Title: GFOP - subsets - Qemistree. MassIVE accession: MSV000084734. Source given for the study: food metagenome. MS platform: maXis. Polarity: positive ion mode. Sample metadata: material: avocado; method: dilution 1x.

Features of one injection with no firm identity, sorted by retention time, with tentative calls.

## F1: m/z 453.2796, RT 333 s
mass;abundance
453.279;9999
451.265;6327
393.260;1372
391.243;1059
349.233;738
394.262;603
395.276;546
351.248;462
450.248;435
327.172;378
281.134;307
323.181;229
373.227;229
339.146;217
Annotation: Likely formula C23H42O7 ([M+Na]+, ion C23H42NaO7+).

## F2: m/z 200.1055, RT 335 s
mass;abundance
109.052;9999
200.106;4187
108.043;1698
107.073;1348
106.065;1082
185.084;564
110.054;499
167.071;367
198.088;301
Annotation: Tentatively 3-(4-methylanilino)phenol, Cc1ccc(Nc2cccc(O)c2)cc1 or a related isomer (C13H13NO, [M+H]+). Likely class: Benzene and substituted derivatives.
Annotated peaks: 106.065 C7H8N+ (loss of C6H6O) | 108.043 C6H6NO+ (loss of C7H8) | 200.106 C13H14NO+ precursor

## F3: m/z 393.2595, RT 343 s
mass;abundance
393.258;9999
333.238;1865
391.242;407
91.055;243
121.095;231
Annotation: Likely formula C21H38O5 ([M+Na]+, ion C21H38NaO5+). Likely class: Fatty Acyls. This scan alone may not settle the call.
Annotated peaks: 91.055 C7H7+ | 333.238 C19H34NaO3+ (loss of C2H4O2) | 393.258 C21H38NaO5+ precursor
Chance of each structure for C21H38O5 [M+Na]+: [(2R,4R)-2-acetyloxy-1-hydroxyheptadec-16-en-4-yl] acetate, C=CCCCCCCCCCCCC(CC(CO)OC(C)=O)OC(C)=O: 0.08 | 1,4r-diacetoxy-2r-hydroxy-n-heptadeca-16-ene, C=CCCCCCCCCCCCC(CC(O)COC(C)=O)OC(C)=O: 0.03 | 8-acetyl-13-acetyloxyheptadecanoic acid, CCCCC(CCCCC(CCCCCCC(=O)O)C(C)=O)OC(C)=O: 0.03 | none of these: 0.86

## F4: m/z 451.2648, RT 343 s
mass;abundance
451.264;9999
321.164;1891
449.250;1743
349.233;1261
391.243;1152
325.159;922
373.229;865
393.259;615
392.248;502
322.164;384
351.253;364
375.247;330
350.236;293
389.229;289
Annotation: Tentative composition C23H40NaO7+.
Annotated peaks: 321.164 C16H26NaO5+ | 325.159 C15H26NaO6+ | 375.247 C21H36NaO4+ (loss of C2H4O3) | 391.243 C21H36NaO5+ (loss of C2H4O2) | 451.264 C23H40NaO7+ precursor

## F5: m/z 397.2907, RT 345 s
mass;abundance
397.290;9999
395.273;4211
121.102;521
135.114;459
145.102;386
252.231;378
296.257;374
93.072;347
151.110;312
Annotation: Tentative composition C23H41O5+. Another ion of the same compound would help confirm this.

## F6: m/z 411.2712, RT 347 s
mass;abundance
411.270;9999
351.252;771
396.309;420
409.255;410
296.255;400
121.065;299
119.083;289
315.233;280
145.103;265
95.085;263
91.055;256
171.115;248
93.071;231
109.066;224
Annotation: Mass differences fit C2H4O2 to 351.252. Low-mass fragments fit 93.071 C7H9+.

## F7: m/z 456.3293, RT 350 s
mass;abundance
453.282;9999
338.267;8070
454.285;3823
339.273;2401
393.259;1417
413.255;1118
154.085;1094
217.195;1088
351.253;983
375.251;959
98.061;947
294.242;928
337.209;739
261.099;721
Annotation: Tentative composition C25H46NO6+.

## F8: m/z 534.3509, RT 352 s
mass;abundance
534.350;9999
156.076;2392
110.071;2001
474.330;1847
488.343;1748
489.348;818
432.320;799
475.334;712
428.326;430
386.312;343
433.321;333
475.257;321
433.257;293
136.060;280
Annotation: Mass differences fit CH2O2 to 488.343, C2H4O2 to 474.330. Ranked ion formulas (unconfirmed): C29H48N3O6+, score 0.31.

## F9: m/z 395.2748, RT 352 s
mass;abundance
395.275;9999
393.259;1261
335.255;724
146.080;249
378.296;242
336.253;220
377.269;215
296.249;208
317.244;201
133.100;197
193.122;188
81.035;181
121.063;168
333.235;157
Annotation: Mass differences fit C2H4O2 to 335.255. Low-mass fragments fit 146.080 C6H12NO3+. Ranked ion formulas (unconfirmed): C18H39N2O7+, score 0.09.

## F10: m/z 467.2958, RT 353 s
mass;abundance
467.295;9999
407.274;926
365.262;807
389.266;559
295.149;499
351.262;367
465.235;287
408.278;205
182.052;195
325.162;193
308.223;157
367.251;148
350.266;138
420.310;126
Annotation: Tentative composition C24H44NaO7+. This scan alone may not settle the call.
Annotated peaks: 295.149 C14H24NaO5+ | 325.162 C15H26NaO6+ | 367.251 C21H35O5+ | 407.274 C22H40NaO5+ (loss of C2H4O2) | 467.295 C24H44NaO7+ precursor

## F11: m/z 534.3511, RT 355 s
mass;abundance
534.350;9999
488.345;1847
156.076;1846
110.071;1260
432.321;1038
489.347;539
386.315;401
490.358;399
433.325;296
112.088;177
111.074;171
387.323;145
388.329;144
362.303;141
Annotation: Mass differences fit CO2 to 490.358, CH2O2 to 488.345. Ranked ion formulas (unconfirmed): C29H48N3O6+, score 0.65. If right, neutral C29H47N3O6, [M+H]+. Assuming C29H48N3O6+: assigned ions: 488.345 C28H46N3O4+, 432.321 C25H42N3O3+, 386.315 C24H40N3O+, 156.076 C6H10N3O2+, 110.071 C5H8N3+.

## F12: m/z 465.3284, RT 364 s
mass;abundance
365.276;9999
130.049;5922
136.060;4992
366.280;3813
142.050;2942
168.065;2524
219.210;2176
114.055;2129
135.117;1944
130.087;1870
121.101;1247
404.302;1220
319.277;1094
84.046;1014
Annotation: Low-mass fragments fit 84.046 C4H6NO+.

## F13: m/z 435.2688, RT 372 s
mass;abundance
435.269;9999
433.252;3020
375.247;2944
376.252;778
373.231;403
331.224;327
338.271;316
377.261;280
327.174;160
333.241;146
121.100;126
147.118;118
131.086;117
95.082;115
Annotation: Tentative composition C23H40NaO6+.

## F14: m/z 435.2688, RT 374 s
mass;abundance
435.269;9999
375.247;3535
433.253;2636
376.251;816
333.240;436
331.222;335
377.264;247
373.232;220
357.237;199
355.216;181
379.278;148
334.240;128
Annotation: Likely formula C23H40O6 ([M+Na]+, ion C23H40NaO6+).
Annotated peaks: 331.222 C19H32NaO3+ | 357.237 C21H34NaO3+ (loss of C2H6O3) | 373.232 C21H34NaO4+ (loss of C2H6O2) | 375.247 C21H36NaO4+ (loss of C2H4O2) | 377.264 C21H38NaO4+ (loss of C2H2O2) | 379.278 C21H40NaO4+ (loss of C2O2) | 435.269 C23H40NaO6+ precursor

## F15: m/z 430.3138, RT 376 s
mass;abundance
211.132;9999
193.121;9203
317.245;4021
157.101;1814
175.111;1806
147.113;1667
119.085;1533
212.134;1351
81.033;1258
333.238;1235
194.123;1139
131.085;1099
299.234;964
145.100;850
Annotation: Tentative composition C23H44NO6+. Another ion of the same compound would help confirm this.
Annotated peaks: 81.033 C5H5O+ | 119.085 C9H11+ | 131.085 C10H11+ | 145.100 C11H13+ | 157.101 C12H13+ | 175.111 C12H15O+ | 193.121 C12H17O2+ | 211.132 C12H19O3+ | 299.234 C21H31O+ | 317.245 C21H33O2+
